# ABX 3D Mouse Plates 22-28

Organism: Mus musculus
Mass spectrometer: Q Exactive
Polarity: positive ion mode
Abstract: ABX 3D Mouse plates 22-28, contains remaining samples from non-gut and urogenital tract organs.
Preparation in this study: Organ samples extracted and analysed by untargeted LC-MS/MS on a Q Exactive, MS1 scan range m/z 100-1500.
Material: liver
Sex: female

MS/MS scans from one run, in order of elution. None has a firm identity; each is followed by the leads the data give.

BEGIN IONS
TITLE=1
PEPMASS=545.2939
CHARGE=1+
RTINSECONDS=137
72.0811 100 C4H10N+
86.0965 29 C5H12N+
102.0549 48 C4H8NO2+
115.0501 64 C4H7N2O2+
132.1023 40 C6H14NO2+
157.0972 59 C7H13N2O2+
187.0709 58 C7H11N2O4+
201.0872 50 C8H13N2O4+
203.1393 37 C9H19N2O3+
214.1186 45 C9H16N3O3+
244.0927 61 C9H14N3O5+
258.1089 32 C10H16N3O5+
315.1297 58 C12H19N4O6+
343.1621 42 C14H23N4O6+
END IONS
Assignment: Ion C23H41N6O9+, likely [M+H]+ of C23H40N6O9; structure open. Class: Carboxylic acids and derivatives.

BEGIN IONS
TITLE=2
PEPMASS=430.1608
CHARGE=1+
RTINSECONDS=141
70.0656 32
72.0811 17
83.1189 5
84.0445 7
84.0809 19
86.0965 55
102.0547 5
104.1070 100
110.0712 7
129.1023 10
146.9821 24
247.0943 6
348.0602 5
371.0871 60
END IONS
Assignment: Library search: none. Formula: undetermined. Neutral losses: C3H9N to 371.0871. Fragments with one fitting formula: 129.1023 C6H13N2O+, 110.0712 C5H8N3+, 104.1070 C5H14NO+, 102.0547 C4H8NO2+, 86.0965 C5H12N+, 84.0809 C5H10N+, 84.0445 C4H6NO+, 72.0811 C4H10N+, 70.0656 C4H8N+.

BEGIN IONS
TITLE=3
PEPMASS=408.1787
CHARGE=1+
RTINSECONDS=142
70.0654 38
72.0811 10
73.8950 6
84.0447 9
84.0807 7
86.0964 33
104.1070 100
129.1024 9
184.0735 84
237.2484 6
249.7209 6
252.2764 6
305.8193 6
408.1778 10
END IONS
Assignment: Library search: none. Formula candidates: C24H26NO5+ (score 0.15, explains 67%). Fragments with one fitting formula: 129.1024 C6H13N2O+, 104.1070 C5H14NO+, 86.0964 C5H12N+, 84.0807 C5H10N+, 84.0447 C4H6NO+, 72.0811 C4H10N+, 70.0654 C4H8N+.

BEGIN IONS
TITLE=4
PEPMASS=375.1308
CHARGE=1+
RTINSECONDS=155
69.0340 4 C4H5O+
70.0654 16 C4H8N+
73.0287 24 C3H5O2+
85.0285 18 C4H5O2+
86.0965 14 C5H12N+
97.0285 37 C5H5O2+
115.0391 17 C5H7O3+
172.0869 8 C10H10N3+
216.0771 6 C11H10N3O2+
243.0875 100 C12H11N4O2+
285.0968 26 C11H15N3O6+•
339.1093 6 C17H15N4O4+ (2 H2O lost)
357.1200 29 C17H17N4O5+ (H2O lost)
375.1306 63 C17H19N4O6+ precursor
END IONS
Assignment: Ion C17H19N4O6+, likely [M+H]+ of C17H18N4O6; structure open. Class: Pteridines and derivatives.
Ranked candidates for C17H18N4O6 [M+H]+: Vitamin B2 aldehyde, Cc1cc2nc3c(=O)[nH]c(=O)nc-3n(CC(O)C(O)C(O)C=O)c2cc1C, p=0.30; Cc1cc2nc3c(=O)[nH]c(=O)nc-3n(CC3OC(O)C(O)C3O)c2cc1C, p=0.14; not listed, p=0.56

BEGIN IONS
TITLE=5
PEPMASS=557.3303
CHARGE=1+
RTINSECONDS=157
69.9524 4
70.0655 100 C4H8N+
72.0810 22 C4H10N+
84.0808 11 C5H10N+
86.0964 44 C5H12N+
155.0815 35 C7H11N2O2+
183.1503 7
198.1228 5
205.0701 6 C8H13O6+
226.1183 32 C10H16N3O3+
268.1655 6 C13H22N3O3+
311.2072 12
339.2012 21 C15H31O8+
424.5180 7
END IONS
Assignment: Best ion formula, uncertain: C25H45N6O8+.

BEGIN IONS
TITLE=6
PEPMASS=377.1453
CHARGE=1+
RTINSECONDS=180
54.9967 5
183.1493 6
186.1022 6 C11H12N3+
189.8418 6
214.0969 9 C12H12N3O+
229.0964 8 C13H13N2O2+
244.0948 20
257.1039 100 C13H13N4O2+
258.1063 8
360.1204 32 C17H18N3O6+ (NH3 lost)
END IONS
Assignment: [M+H]+ of C17H20N4O6, probably Riboflavin, Cc1cc2nc3c(=O)[nH]c(=O)nc-3n(CC(O)C(O)C(O)CO)c2cc1C. Class: Pteridines and derivatives.
Ranked candidates for C17H20N4O6 [M+H]+: Riboflavin, Cc1cc2nc3c(=O)[nH]c(=O)nc-3n(CC(O)C(O)C(O)CO)c2cc1C, p=0.79; not listed, p=0.21

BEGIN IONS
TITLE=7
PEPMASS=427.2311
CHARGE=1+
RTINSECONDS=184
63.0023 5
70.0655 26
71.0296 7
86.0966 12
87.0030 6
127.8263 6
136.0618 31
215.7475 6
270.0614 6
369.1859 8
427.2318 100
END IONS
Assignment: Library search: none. Formula: undetermined. Fragments with one fitting formula: 136.0618 C5H6N5+, 86.0966 C5H12N+, 70.0655 C4H8N+.

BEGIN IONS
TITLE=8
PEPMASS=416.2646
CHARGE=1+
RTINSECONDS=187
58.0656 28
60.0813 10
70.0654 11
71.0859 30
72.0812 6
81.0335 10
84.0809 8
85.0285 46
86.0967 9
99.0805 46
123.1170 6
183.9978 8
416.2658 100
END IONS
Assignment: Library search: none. Formula candidates: C21H38NO7+ (score 0.79, explains 94%). Under C21H38NO7+: peaks explained: 123.1170 C9H15+, 99.0805 C6H11O+, 85.0285 C4H5O2+, 81.0335 C5H5O+, 71.0859 C5H11+.
